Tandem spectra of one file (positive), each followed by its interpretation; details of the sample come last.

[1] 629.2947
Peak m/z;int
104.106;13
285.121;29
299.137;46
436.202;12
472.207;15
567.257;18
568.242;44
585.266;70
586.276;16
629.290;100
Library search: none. Formula: undetermined. Small ions: 104.106 C5H14NO+. Commonly read as 104.106 (choline), though other structures fit.

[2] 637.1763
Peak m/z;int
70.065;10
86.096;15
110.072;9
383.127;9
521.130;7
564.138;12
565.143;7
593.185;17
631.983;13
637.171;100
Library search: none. Formula: undetermined. Mass differences fit CO2 to 593.185. Small ions: 86.096 C5H12N+, 70.065 C4H8N+. Commonly read as 86.096 (leucine or isoleucine immonium), 70.065 (proline immonium), though other structures fit.

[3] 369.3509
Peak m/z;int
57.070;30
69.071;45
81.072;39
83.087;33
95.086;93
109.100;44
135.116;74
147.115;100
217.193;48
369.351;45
Best ion formula, uncertain: C27H45+.

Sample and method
Species: Homo sapiens
Acquired on: 6545 Q-TOF LC/MS
Study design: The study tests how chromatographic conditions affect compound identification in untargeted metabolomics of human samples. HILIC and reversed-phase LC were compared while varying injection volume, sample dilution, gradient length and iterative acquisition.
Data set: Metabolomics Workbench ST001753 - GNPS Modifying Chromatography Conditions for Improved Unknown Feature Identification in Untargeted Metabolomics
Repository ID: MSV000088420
